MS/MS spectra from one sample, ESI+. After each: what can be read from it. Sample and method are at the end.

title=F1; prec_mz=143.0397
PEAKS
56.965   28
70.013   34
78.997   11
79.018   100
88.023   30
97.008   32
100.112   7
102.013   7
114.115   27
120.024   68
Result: Unknown. tR 651 s.

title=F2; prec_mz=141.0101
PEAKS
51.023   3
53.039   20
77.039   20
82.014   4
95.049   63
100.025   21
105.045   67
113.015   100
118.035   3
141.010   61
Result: Ion C7H6ClO+, likely [M+H]+ of C7H5ClO; structure open. tR 403 s.

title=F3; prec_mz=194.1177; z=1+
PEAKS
58.066   15 <C3H8N+>
107.049   22 <C7H7O+>
130.017   2
135.044   70 <C8H7O2+>
170.974   2
194.118   100 <C11H16NO2+ (precursor)>
Result: Ion C11H16NO2+, likely [M]+ of C11H16NO2; structure open. tR 527 s.
Chance of each structure for C11H16NO2 [M]+: (4-carboxyphenyl)methyl-trimethylazanium, C[N+](C)(C)Cc1ccc(C(=O)O)cc1, p=0.52; (3-carboxyphenyl)methyl-trimethylazanium, C[N+](C)(C)Cc1cccc(C(=O)O)c1, p=0.06; none of these, p=0.42

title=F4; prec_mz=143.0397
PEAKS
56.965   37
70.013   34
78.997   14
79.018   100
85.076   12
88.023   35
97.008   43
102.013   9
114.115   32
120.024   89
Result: No confident match or formula. tR 408 s.

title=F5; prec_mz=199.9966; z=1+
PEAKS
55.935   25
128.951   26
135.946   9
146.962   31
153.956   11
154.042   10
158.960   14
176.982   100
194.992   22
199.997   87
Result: Reads as inorganic or metal-containing ion. tR 462 s.

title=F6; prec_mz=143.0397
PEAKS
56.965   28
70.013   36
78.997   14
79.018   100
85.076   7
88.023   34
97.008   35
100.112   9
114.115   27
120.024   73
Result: No annotation. tR 559 s.

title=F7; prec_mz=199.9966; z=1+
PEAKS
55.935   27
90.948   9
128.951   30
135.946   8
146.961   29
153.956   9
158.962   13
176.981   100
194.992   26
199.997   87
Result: Reads as inorganic or metal-containing ion. tR 649 s.

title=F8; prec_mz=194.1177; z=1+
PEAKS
58.066   14 <C3H8N+>
107.049   20 <C7H7O+>
112.930   1
118.968   1
130.017   2
135.044   59 <C8H7O2+>
170.973   2
194.118   100 <C11H16NO2+ (precursor)>
Result: Ion C11H16NO2+, likely [M]+ of C11H16NO2; structure open. tR 431 s.
Chance of each structure for C11H16NO2 [M]+: (4-carboxyphenyl)methyl-trimethylazanium, C[N+](C)(C)Cc1ccc(C(=O)O)cc1, p=0.52; (3-carboxyphenyl)methyl-trimethylazanium, C[N+](C)(C)Cc1cccc(C(=O)O)c1, p=0.06; none of these, p=0.42

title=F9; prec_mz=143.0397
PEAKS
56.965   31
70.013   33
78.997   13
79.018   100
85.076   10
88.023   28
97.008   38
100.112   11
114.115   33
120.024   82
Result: Unassigned. tR 525 s.

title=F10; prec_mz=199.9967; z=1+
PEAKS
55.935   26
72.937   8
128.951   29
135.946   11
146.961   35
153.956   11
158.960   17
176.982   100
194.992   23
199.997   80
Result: Reads as inorganic or metal-containing ion. tR 691 s.

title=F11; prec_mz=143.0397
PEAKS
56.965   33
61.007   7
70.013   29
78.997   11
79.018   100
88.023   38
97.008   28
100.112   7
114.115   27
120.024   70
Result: Unknown. tR 609 s.

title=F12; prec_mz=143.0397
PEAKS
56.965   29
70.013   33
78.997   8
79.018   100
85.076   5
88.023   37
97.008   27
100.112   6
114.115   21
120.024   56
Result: No confident match or formula. tR 701 s.

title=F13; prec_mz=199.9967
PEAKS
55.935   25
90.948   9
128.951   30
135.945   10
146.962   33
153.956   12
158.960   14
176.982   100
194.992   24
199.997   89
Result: Reads as inorganic or metal-containing ion. tR 544 s.

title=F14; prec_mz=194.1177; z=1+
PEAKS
58.066   18 <C3H8N+>
107.049   22 <C7H7O+>
130.017   2
135.044   62 <C8H7O2+>
170.973   2
194.118   100 <C11H16NO2+ (precursor)>
Result: Ion C11H16NO2+, likely [M]+ of C11H16NO2; structure open. tR 702 s.
Chance of each structure for C11H16NO2 [M]+: (4-carboxyphenyl)methyl-trimethylazanium, C[N+](C)(C)Cc1ccc(C(=O)O)cc1, p=0.52; (3-carboxyphenyl)methyl-trimethylazanium, C[N+](C)(C)Cc1cccc(C(=O)O)c1, p=0.06; none of these, p=0.42

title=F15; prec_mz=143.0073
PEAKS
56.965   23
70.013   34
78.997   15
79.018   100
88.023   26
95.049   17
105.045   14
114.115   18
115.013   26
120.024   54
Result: Ion formula probably C7H6ClO+. What was isolated is the M+2 isotope of that ion. tR 406 s.

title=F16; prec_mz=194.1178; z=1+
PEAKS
58.066   14 <C3H8N+>
107.049   19 <C7H7O+>
130.017   2
135.044   63 <C8H7O2+>
170.973   2
194.118   100 <C11H16NO2+ (precursor)>
Result: Ion C11H16NO2+, likely [M]+ of C11H16NO2; structure open. tR 477 s.
Chance of each structure for C11H16NO2 [M]+: (4-carboxyphenyl)methyl-trimethylazanium, C[N+](C)(C)Cc1ccc(C(=O)O)cc1, p=0.52; (3-carboxyphenyl)methyl-trimethylazanium, C[N+](C)(C)Cc1cccc(C(=O)O)c1, p=0.06; none of these, p=0.42

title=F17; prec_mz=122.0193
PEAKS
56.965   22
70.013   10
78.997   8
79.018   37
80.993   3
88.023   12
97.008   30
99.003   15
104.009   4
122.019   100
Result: Mass differences fit H2O to 104.009. tR 413 s.

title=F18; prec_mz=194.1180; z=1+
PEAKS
58.066   14 <C3H8N+>
82.933   1
107.049   15 <C7H7O+>
130.017   3
135.044   56 <C8H7O2+>
170.973   3
194.118   100 <C11H16NO2+ (precursor)>
Result: Ion C11H16NO2+, likely [M]+ of C11H16NO2; structure open. tR 652 s.
Chance of each structure for C11H16NO2 [M]+: (4-carboxyphenyl)methyl-trimethylazanium, C[N+](C)(C)Cc1ccc(C(=O)O)cc1, p=0.52; (3-carboxyphenyl)methyl-trimethylazanium, C[N+](C)(C)Cc1cccc(C(=O)O)c1, p=0.06; none of these, p=0.42

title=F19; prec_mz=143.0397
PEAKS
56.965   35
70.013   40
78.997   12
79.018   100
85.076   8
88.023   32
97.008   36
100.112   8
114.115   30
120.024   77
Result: Unassigned. tR 584 s.

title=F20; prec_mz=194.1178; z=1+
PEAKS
58.066   12 <C3H8N+>
107.049   22 <C7H7O+>
130.017   2
135.044   61 <C8H7O2+>
170.973   1
194.118   100 <C11H16NO2+ (precursor)>
Result: Ion C11H16NO2+, likely [M]+ of C11H16NO2; structure open. tR 569 s.
Chance of each structure for C11H16NO2 [M]+: (4-carboxyphenyl)methyl-trimethylazanium, C[N+](C)(C)Cc1ccc(C(=O)O)cc1, p=0.52; (3-carboxyphenyl)methyl-trimethylazanium, C[N+](C)(C)Cc1cccc(C(=O)O)c1, p=0.06; none of these, p=0.42

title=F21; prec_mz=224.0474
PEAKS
93.070   11 <C7H9+>
95.050   15 <C6H7O+>
102.047   10 <C8H6+•>
105.045   15
113.015   50 <C6H6Cl+>
137.016   77 <C8H6Cl+>
141.010   100 <C7H6ClO+>
165.011   87 <C9H6ClO+>
182.902   10
183.021   58 <C9H8ClO2+>
Result: Ion formula probably C11H11ClNO2+. tR 404 s.

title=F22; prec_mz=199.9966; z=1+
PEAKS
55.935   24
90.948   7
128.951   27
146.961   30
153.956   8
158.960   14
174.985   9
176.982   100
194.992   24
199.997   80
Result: Reads as inorganic or metal-containing ion. tR 622 s.

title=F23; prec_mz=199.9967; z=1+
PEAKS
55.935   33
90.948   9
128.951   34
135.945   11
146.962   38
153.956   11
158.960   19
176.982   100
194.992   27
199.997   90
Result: Reads as inorganic or metal-containing ion. tR 507 s.

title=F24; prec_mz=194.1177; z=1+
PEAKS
58.066   16 <C3H8N+>
107.049   21 <C7H7O+>
130.017   2
135.044   59 <C8H7O2+>
170.974   1
194.118   100 <C11H16NO2+ (precursor)>
Result: Ion C11H16NO2+, likely [M]+ of C11H16NO2; structure open. tR 627 s.
Chance of each structure for C11H16NO2 [M]+: (4-carboxyphenyl)methyl-trimethylazanium, C[N+](C)(C)Cc1ccc(C(=O)O)cc1, p=0.52; (3-carboxyphenyl)methyl-trimethylazanium, C[N+](C)(C)Cc1cccc(C(=O)O)c1, p=0.06; none of these, p=0.42

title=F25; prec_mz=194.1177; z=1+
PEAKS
58.066   13 <C3H8N+>
107.049   21 <C7H7O+>
130.017   2
135.044   58 <C8H7O2+>
170.973   1
194.118   100 <C11H16NO2+ (precursor)>
Result: Ion C11H16NO2+, likely [M]+ of C11H16NO2; structure open. tR 602 s.
Chance of each structure for C11H16NO2 [M]+: (4-carboxyphenyl)methyl-trimethylazanium, C[N+](C)(C)Cc1ccc(C(=O)O)cc1, p=0.52; (3-carboxyphenyl)methyl-trimethylazanium, C[N+](C)(C)Cc1cccc(C(=O)O)c1, p=0.06; none of these, p=0.42

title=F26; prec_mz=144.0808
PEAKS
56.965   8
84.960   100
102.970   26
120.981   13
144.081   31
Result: Ion formula probably C10H10N+. Some main peaks are unassigned, so the spectrum may be mixed. tR 415 s.

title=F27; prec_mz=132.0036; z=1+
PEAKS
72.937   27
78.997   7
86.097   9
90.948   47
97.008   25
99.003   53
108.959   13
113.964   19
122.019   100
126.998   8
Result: Reads as inorganic or metal-containing ion. A better scan would help confirm this. tR 603 s.

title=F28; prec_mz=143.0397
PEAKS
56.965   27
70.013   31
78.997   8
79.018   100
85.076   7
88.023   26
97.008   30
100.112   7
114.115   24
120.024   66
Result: Unassigned. tR 433 s.

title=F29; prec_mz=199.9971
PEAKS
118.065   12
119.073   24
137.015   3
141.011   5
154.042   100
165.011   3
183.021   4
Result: Reads as inorganic or metal-containing ion. A better scan would help confirm this. tR 406 s.

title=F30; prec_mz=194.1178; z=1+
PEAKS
58.066   17 <C3H8N+>
81.900   1
107.049   20 <C7H7O+>
130.017   6
135.044   62 <C8H7O2+>
194.118   100 <C11H16NO2+ (precursor)>
Result: Ion C11H16NO2+, likely [M]+ of C11H16NO2; structure open. tR 765 s.
Chance of each structure for C11H16NO2 [M]+: (4-carboxyphenyl)methyl-trimethylazanium, C[N+](C)(C)Cc1ccc(C(=O)O)cc1, p=0.52; (3-carboxyphenyl)methyl-trimethylazanium, C[N+](C)(C)Cc1cccc(C(=O)O)c1, p=0.06; none of these, p=0.42

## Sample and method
Source: Camellia sinensis
Mass spectrometer: Thermo Q-Exactive Focus
Material: dark tea leaves
Study: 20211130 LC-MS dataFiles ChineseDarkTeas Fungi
Keywords: Chinese dark teas, fungi
